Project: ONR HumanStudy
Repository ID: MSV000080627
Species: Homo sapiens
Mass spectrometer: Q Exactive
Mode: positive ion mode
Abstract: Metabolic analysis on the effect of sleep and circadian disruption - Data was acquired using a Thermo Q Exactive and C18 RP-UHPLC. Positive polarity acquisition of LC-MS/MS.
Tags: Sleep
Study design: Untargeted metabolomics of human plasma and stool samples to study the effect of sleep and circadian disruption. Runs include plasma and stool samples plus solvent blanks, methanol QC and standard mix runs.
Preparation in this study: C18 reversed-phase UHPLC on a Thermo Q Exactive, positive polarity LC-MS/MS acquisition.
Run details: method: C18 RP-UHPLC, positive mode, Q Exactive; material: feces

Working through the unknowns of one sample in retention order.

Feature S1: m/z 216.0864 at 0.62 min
70.0654:363[C4H8N+ pyrrolinium (proline/pyrrolidine immonium)] 72.0810:691[C4H10N+] 84.0808:109[C5H10N+] 85.0284:132[C4H5O2+] 97.0284:101[C5H5O2+] 100.0756:171[C5H10NO+] 101.0233:147[C4H5O3+ (*C(=O)CCC(=O)O)] 114.0372:205 116.0706:154[C5H10NO2+ (*N1CCCC1C(=O)O)] 151.0755:99 170.0834:203 194.9437:320 198.0761:999[C9H12NO4+ (H2O lost)] 199.0824:138
ID: Likely Succinyl-L-proline, O=C(O)CCC(=O)N1CCCC1C(=O)O (C9H13NO5, [M+H]+).
Ranked candidates for C9H13NO5 [M+H]+: 0.79 Succinyl-L-proline, O=C(O)CCC(=O)N1CCCC1C(=O)O | 0.21 something else

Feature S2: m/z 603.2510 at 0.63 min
59.0500:77[C3H7O+] 84.0813:41 85.0284:529[C4H5O2+] 97.0283:884[C5H5O2+] 101.0604:41[C5H9O2+] 113.0609:171 117.0561:77 127.0391:158[C6H7O3+] 143.0703:999[C7H11O3+] 145.0511:70 155.0718:41 185.0813:133[C9H13O4+] 203.0914:224[C9H15O5+] 221.1043:88
ID: Ion C24H43O17+, likely [M+H]+ of C24H42O17; structure open.

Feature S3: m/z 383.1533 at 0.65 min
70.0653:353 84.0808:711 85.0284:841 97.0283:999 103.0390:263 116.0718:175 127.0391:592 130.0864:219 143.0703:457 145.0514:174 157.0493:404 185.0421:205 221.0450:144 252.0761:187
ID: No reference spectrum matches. Formula: undetermined. Fragments with one fitting formula: 103.0390 C4H7O3+, 85.0284 C4H5O2+, 84.0808 C5H10N+, 70.0653 C4H8N+. Commonly read as 84.0808 (lysine or pipecolate immonium), 70.0653 (proline immonium), though other structures fit.

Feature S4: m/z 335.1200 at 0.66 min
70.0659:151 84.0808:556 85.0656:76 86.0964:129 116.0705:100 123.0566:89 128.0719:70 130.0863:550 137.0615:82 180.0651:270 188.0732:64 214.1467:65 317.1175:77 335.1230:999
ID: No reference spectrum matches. Formula: undetermined. Fragments with one fitting formula: 116.0705 C5H10NO2+, 86.0964 C5H12N+, 85.0656 C5H9O+, 84.0808 C5H10N+, 70.0659 C4H8N+. Commonly read as 86.0964 (leucine or isoleucine immonium), 84.0808 (lysine or pipecolate immonium), 70.0659 (proline immonium), though other structures fit.

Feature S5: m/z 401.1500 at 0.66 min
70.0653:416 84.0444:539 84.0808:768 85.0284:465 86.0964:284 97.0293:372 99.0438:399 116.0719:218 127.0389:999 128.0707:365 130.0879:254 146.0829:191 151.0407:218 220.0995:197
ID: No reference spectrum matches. Tentative formulas, best first: C24H21N2O4+ 0.10. Fragments with one fitting formula: 97.0293 C5H5O2+, 86.0964 C5H12N+, 85.0284 C4H5O2+, 84.0808 C5H10N+, 84.0444 C4H6NO+, 70.0653 C4H8N+. Commonly read as 86.0964 (leucine or isoleucine immonium), 84.0808 (lysine or pipecolate immonium), 84.0444 (glutamate or glutamine fragment), though other structures fit.

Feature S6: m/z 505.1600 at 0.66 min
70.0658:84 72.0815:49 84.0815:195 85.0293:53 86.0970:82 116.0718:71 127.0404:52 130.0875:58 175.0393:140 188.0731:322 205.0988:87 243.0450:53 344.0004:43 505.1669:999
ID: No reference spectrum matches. Formula: undetermined. Fragments with one fitting formula: 86.0970 C5H12N+, 85.0293 C4H5O2+, 84.0815 C5H10N+, 72.0815 C4H10N+, 70.0658 C4H8N+. Commonly read as 86.0970 (leucine or isoleucine immonium), 84.0815 (lysine or pipecolate immonium), 70.0658 (proline immonium), though other structures fit.

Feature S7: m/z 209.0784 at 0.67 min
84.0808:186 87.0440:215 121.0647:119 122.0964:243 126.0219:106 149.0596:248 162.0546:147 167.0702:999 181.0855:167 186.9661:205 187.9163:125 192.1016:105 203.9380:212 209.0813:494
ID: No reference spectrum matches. Formula: undetermined. Fragments with one fitting formula: 87.0440 C4H7O2+.

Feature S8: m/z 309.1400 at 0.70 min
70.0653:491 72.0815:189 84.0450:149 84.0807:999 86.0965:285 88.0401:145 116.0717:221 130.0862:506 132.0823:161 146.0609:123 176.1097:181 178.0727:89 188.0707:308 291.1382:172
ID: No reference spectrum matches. Tentative formulas, best first: C10H21N4O7+ 0.16. Fragments with one fitting formula: 116.0717 C5H10NO2+, 88.0401 C3H6NO2+, 86.0965 C5H12N+, 84.0807 C5H10N+, 84.0450 C4H6NO+, 72.0815 C4H10N+, 70.0653 C4H8N+. Commonly read as 86.0965 (leucine or isoleucine immonium), 84.0807 (lysine or pipecolate immonium), 70.0653 (proline immonium), though other structures fit.

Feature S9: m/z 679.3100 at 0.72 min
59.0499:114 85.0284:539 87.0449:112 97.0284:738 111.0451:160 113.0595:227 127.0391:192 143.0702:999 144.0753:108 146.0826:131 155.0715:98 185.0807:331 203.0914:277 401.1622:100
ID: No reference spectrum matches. Formula: undetermined. Fragments with one fitting formula: 111.0451 C6H7O2+, 87.0449 C4H7O2+, 85.0284 C4H5O2+, 59.0499 C3H7O+.

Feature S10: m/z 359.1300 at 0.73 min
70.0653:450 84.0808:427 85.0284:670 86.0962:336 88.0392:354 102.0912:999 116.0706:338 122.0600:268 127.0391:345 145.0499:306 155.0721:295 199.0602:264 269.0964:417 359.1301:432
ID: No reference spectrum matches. Tentative formulas, best first: C11H23N2O11+ 0.13. Fragments with one fitting formula: 116.0706 C5H10NO2+, 88.0392 C3H6NO2+, 86.0962 C5H12N+, 85.0284 C4H5O2+, 84.0808 C5H10N+, 70.0653 C4H8N+. Commonly read as 86.0962 (leucine or isoleucine immonium), 84.0808 (lysine or pipecolate immonium), 70.0653 (proline immonium), though other structures fit.

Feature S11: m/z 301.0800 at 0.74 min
70.0653:234 72.0816:128 84.0808:272 86.0965:185 114.0661:185 116.0719:154 123.0442:128[C7H7O2+] 127.0767:104 137.0598:809[C8H9O2+] 142.0861:140 151.0388:329[C8H7O3+] 283.0705:656[C15H11N2O4+ (H2O lost)] 284.0740:149 301.0813:999[C15H13N2O5+ precursor]
ID: Best ion formula, uncertain: C15H13N2O5+.

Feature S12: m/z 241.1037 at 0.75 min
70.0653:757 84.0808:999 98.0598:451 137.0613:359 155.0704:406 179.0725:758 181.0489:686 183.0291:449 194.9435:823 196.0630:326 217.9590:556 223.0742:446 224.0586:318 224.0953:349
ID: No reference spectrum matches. Formula: undetermined.

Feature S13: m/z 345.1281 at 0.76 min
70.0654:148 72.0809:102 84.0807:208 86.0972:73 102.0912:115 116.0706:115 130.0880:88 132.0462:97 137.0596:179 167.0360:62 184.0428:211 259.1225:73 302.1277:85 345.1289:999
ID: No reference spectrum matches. Formula: undetermined. Fragments with one fitting formula: 116.0706 C5H10NO2+, 86.0972 C5H12N+, 84.0807 C5H10N+, 72.0809 C4H10N+, 70.0654 C4H8N+. Commonly read as 86.0972 (leucine or isoleucine immonium), 84.0807 (lysine or pipecolate immonium), 70.0654 (proline immonium), though other structures fit.

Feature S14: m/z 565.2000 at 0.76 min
146.0599:160[C9H8NO+] 188.0706:999[C11H10NO2+] 189.0736:128 205.0970:317[C11H13N2O2+] 206.1028:20 303.0891:20
ID: Best ion formula, uncertain: C26H33N2O12+. Another ion of the same compound would help confirm this.

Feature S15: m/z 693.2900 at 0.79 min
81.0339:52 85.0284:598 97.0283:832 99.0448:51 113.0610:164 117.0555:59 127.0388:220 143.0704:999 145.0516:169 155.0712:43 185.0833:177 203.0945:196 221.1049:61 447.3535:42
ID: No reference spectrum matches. Formula: undetermined. Fragments with one fitting formula: 99.0448 C5H7O2+, 85.0284 C4H5O2+, 81.0339 C5H5O+.

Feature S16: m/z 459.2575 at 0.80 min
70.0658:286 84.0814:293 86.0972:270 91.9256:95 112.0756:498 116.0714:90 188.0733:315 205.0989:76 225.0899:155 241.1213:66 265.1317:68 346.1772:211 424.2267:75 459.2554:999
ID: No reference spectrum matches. Formula: undetermined. Fragments with one fitting formula: 116.0714 C5H10NO2+, 86.0972 C5H12N+, 84.0814 C5H10N+, 70.0658 C4H8N+. Commonly read as 86.0972 (leucine or isoleucine immonium), 84.0814 (lysine or pipecolate immonium), 70.0658 (proline immonium), though other structures fit.

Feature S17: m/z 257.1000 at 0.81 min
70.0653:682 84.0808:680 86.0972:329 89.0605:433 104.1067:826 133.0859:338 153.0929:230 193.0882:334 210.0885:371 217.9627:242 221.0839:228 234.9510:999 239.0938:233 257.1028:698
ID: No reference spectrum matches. Formula: undetermined. Fragments with one fitting formula: 104.1067 C5H14NO+, 89.0605 C4H9O2+, 86.0972 C5H12N+, 84.0808 C5H10N+, 70.0653 C4H8N+. Commonly read as 104.1067 (choline), 89.0605 (polyethylene glycol unit), 86.0972 (leucine or isoleucine immonium), though other structures fit.

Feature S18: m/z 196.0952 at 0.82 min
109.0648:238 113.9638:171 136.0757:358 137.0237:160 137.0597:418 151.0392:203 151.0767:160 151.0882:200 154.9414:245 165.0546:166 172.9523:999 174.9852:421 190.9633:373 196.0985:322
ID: Best ion formula, uncertain: C10H14NO3+. A better scan would help confirm this.

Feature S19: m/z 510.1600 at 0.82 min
70.0658:24 84.0813:58 86.0971:23 123.0452:40 139.0409:84 151.0389:283[C8H7O3+] 163.0406:35 165.0567:29 181.0512:60 303.0851:999[C16H15O6+] 304.0885:241
ID: Ion C23H28NO12+, likely [M+NH4]+ of C23H24O12; structure open.

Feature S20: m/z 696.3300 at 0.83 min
84.0452:117 85.0284:480[C4H5O2+] 97.0284:689[C5H5O2+] 111.0451:63[C6H7O2+] 113.0609:324 127.0391:272[C6H7O3+] 143.0703:999[C7H11O3+] 146.0828:210 155.0724:126[C11H9N+•] 185.0810:263[C9H13O4+] 203.0944:219[C12H13NO2+•] 204.0975:57 221.1043:53 401.1531:195
ID: Best ion formula, uncertain: C27H54NO19+.

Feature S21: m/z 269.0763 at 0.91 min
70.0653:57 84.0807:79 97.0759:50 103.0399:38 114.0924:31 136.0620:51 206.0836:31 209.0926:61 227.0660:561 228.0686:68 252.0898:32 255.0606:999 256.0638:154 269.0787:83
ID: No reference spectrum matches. Tentative formulas, best first: C11H13N2O6+ 0.75. The first would be C11H12N2O6 as [M+H]+. If C11H13N2O6+: fragments: 255.0606 C10H11N2O6+, 227.0660 C9H11N2O5+, 97.0759 C5H9N2+, 84.0807 C5H10N+, 70.0653 C4H8N+. Neutral losses: C2H2O to 227.0660.

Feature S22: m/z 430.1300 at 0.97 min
70.0622:112 70.0659:476[C4H8N+] 72.0813:148[C4H10N+] 84.0807:503[C5H10N+] 86.0972:393[C5H12N+] 116.0716:290[C5H10NO2+] 130.0875:107 227.0544:105[C10H11O6+] 295.0823:103[C14H15O7+] 356.0983:119[C15H18NO9+ (CH7NaO2 lost)] 380.1002:119 386.1489:97 398.1056:999[C15H21NNaO10+ (CH4O lost)] 399.1120:169[C15H22NNaO10+•]
ID: Best ion formula, uncertain: C16H25NNaO11+. Another ion of the same compound would help confirm this.

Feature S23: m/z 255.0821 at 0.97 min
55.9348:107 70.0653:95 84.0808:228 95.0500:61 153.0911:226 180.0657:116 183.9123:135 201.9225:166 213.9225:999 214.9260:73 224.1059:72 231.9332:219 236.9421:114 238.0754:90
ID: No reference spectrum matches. Formula: undetermined. Fragments with one fitting formula: 95.0500 C6H7O+.

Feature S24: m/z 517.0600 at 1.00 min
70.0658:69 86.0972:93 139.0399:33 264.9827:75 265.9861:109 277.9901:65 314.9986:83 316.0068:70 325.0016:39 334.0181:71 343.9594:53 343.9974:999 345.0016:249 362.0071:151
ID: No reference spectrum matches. Formula: undetermined. Fragments with one fitting formula: 86.0972 C5H12N+, 70.0658 C4H8N+.

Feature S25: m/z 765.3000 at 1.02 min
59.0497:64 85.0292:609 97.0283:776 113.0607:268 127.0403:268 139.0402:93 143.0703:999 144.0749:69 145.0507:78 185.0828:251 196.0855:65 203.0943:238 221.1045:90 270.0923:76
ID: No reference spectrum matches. Formula: undetermined. Fragments with one fitting formula: 113.0607 C6H9O2+, 85.0292 C4H5O2+, 59.0497 C3H7O+.

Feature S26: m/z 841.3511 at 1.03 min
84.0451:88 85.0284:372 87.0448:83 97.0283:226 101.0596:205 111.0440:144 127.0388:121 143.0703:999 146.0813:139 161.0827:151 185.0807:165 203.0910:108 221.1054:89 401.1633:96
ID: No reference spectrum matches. Formula: undetermined. Fragments with one fitting formula: 146.0813 C6H12NO3+, 87.0448 C4H7O2+, 85.0284 C4H5O2+, 84.0451 C4H6NO+.

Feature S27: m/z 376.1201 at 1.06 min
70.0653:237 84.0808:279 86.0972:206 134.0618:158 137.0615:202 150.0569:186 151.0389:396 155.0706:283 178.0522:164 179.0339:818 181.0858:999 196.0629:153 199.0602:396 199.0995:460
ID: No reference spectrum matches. Formula: undetermined. Fragments with one fitting formula: 155.0706 C8H11O3+, 86.0972 C5H12N+, 84.0808 C5H10N+, 70.0653 C4H8N+. Commonly read as 86.0972 (leucine or isoleucine immonium), 84.0808 (lysine or pipecolate immonium), 70.0653 (proline immonium), though other structures fit.

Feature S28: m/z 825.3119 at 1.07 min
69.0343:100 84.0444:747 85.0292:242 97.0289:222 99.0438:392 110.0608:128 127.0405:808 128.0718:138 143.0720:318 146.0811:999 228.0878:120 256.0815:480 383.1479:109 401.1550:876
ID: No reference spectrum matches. Formula: undetermined. Fragments with one fitting formula: 146.0811 C6H12NO3+, 110.0608 C6H8NO+, 97.0289 C5H5O2+, 85.0292 C4H5O2+, 84.0444 C4H6NO+, 69.0343 C4H5O+. Commonly read as 84.0444 (glutamate or glutamine fragment), though other structures fit.

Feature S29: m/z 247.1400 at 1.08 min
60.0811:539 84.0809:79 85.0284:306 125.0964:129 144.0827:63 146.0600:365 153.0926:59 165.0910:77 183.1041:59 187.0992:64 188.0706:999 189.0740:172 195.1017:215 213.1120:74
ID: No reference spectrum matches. Formula: undetermined. Fragments with one fitting formula: 85.0284 C4H5O2+, 84.0809 C5H10N+, 60.0811 C3H10N+. Commonly read as 85.0284 (the acylcarnitine marker), though other structures fit.
